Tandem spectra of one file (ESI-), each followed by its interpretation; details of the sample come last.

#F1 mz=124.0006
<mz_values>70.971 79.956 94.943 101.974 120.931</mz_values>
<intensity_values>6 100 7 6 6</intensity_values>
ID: Likely inorganic or metal-containing ion. A better scan would help confirm this. (p = 0.78). Retention 12.2 min. CE 30.

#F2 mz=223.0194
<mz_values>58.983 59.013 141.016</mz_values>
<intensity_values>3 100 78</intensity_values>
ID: Likely salt cluster ion: C6H9O6Na2-. (p = 0.97). Retention 12.2 min. CE 30.

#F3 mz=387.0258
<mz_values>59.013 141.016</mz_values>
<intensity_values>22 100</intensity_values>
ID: Likely salt cluster ion: C10H15O10Na4-. (p = 0.86). Retention 12.2 min. CE 30.

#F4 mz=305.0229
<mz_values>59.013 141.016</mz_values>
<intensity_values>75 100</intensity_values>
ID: Likely salt cluster ion: C8H12O8Na3-. (p = 0.97). Retention 12.2 min. CE 30.

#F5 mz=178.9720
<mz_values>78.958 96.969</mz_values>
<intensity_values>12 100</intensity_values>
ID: Likely inorganic or metal-containing ion. A better scan would help confirm this. (p = 0.78). Retention 12.2 min. CE 30.

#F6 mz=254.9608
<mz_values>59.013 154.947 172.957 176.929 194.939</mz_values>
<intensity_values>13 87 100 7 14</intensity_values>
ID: Likely inorganic or metal-containing ion. (p = 0.80) The spectrum may be mixed. Retention 12.2 min. CE 30.

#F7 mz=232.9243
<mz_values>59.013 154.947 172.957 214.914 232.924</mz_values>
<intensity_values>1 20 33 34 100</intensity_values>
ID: Likely inorganic or metal-containing ion. (p = 0.80) The spectrum may be mixed. Retention 12.2 min. CE 30.

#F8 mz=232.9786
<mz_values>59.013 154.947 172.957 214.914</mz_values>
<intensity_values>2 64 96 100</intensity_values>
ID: Likely inorganic or metal-containing ion. (p = 0.80). Retention 12.2 min. CE 30.

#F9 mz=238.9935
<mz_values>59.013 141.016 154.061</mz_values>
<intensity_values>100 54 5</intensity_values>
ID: Likely salt cluster ion: C4H9O8PNa-. (p = 0.97). Retention 12.2 min. CE 30.

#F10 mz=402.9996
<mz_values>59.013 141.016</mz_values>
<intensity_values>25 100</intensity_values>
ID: Likely salt cluster ion: C8H15O12PNa3-. (p = 0.97). Retention 12.3 min. CE 30.

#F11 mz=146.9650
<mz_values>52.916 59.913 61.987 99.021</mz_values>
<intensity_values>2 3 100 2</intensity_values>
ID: Likely inorganic or metal-containing ion. (p = 0.65). Retention 12.3 min. CE 30.

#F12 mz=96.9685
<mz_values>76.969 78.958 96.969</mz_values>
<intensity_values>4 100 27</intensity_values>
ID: Likely inorganic or metal-containing ion. (p = 0.80). Retention 12.3 min. CE 30.

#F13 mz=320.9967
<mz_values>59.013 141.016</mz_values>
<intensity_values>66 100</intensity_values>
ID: Likely salt cluster ion: C8H12O8Na2K-. (p = 0.97). Retention 12.3 min. CE 30.

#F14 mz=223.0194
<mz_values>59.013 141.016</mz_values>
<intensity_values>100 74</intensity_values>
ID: Likely salt cluster ion: C6H9O6Na2-. (p = 0.97). Retention 12.3 min. CE 30.

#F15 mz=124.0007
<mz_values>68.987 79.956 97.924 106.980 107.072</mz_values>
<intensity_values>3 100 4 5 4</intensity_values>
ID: Likely inorganic or metal-containing ion. (p = 0.65). Retention 12.3 min. CE 30.

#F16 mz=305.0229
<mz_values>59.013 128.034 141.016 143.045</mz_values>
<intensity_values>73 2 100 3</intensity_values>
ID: Likely salt cluster ion: C8H12O8Na3-. (p = 0.97). Retention 12.3 min. CE 30.

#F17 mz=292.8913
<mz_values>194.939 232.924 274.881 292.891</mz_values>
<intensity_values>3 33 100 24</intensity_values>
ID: Likely inorganic or metal-containing ion. A better scan would help confirm this. (p = 0.78). Retention 12.3 min. CE 30.

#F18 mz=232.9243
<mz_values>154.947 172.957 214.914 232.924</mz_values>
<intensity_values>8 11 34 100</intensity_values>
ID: Likely inorganic or metal-containing ion. (p = 0.80). Retention 12.3 min. CE 30.

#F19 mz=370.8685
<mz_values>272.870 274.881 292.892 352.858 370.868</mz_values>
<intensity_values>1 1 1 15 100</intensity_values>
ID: Likely inorganic or metal-containing ion. A better scan would help confirm this. (p = 0.78). Retention 12.3 min. CE 30.

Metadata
Organism or sample type: Mus musculus
Instrument: Thermo Q Exactive HF-X Orbitrap
Study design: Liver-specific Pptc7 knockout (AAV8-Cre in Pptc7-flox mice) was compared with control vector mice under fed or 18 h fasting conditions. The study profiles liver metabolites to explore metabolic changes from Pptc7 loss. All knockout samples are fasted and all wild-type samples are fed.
Material: Liver
Treatment: fed (control)
Method: HILIC negative mode
Genotype: wild type
Extract: acetonitrile/methanol/water 4/4/2
Project: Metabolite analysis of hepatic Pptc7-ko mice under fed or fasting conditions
